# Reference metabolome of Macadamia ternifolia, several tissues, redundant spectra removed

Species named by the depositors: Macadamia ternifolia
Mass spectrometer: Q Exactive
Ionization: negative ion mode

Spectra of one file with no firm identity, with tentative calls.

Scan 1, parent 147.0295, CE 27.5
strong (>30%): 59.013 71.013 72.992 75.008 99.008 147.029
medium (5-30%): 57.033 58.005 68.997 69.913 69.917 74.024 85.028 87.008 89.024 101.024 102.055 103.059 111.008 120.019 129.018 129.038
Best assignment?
Mass differences fit H2O to 129.018, CH2O2 to 101.024, C2H4O2 to 87.008.

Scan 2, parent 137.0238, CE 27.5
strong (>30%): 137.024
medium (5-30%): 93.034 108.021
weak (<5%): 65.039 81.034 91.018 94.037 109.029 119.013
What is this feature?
Mass differences fit H2O to 119.013, CO to 109.029, CO2 to 93.034. By mass alone: 108.021 C4H2N3O-.

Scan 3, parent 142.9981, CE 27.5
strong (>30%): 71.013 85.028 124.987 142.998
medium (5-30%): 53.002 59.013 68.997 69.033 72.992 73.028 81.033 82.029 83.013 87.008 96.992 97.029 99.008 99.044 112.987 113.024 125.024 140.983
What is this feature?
Best ion formula, uncertain: C5H3O5-. This spectrum alone may not be enough to confirm it.

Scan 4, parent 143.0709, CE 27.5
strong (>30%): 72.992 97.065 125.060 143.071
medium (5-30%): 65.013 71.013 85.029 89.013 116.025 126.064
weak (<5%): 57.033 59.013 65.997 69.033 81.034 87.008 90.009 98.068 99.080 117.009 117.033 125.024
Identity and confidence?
Mass differences fit H2O to 125.060, CH2O2 to 97.065.

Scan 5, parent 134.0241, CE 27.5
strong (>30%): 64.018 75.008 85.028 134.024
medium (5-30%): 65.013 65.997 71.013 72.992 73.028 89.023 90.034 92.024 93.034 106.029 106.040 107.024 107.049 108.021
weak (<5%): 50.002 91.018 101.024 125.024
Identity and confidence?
Mass differences fit CO to 106.029, CO2 to 90.034.

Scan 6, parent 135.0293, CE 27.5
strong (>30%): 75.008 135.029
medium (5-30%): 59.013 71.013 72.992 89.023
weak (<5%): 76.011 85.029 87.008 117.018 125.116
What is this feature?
Composition C4H7O5-; not identified further.

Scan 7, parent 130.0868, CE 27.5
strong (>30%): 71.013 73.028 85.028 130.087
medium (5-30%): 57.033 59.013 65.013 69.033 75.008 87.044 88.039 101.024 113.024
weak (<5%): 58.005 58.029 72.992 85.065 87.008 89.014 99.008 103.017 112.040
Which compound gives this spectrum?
Mass differences fit C3H6 to 88.039, CH3NO to 85.065, C2H7N to 85.028, C3H9N to 71.013.

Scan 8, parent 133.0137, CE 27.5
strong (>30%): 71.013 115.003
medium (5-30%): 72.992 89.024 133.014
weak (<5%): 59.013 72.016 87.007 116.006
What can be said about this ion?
Mass differences fit H2O to 115.003, C2H4O2 to 72.992.

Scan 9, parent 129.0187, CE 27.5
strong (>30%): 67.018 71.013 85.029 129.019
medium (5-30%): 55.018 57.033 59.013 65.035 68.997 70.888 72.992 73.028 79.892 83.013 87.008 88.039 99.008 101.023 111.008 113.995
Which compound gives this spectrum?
Mass differences fit CO to 101.023, CO2 to 85.029, C2H4O2 to 68.997, C2H2O3 to 55.018.

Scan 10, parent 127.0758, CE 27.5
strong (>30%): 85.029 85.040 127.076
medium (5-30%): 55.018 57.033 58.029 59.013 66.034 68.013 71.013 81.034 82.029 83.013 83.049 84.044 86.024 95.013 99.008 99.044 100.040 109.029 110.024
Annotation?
Mass differences fit C3H6 to 85.029, C2H6O to 81.034, C4H8 to 71.013, C5H8 to 59.013.

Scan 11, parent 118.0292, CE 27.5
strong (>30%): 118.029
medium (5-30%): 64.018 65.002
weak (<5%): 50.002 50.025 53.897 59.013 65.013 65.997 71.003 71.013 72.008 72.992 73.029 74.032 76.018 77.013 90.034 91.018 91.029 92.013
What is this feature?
Mass differences fit HCN to 91.018, CO to 90.034, C2H2O to 76.018.

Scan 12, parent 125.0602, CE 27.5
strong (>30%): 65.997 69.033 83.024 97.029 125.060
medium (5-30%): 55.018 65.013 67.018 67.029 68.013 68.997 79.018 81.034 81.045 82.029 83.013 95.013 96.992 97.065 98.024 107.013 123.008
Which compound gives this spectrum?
Mass differences fit C2H4 to 97.029, C3H6 to 83.013.

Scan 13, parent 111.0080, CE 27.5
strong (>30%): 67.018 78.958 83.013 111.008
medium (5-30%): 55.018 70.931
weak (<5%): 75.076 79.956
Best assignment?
Mass differences fit CO to 83.013, CO2 to 67.018.

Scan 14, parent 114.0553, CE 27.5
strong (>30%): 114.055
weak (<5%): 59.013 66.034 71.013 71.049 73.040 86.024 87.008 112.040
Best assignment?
Mass differences fit C2H4 to 86.024, HNCO to 71.049.

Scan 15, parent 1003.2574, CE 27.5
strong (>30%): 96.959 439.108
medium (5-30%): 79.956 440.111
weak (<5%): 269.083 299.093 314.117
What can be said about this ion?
Best ion formula, uncertain: C34H55N2O30S-.
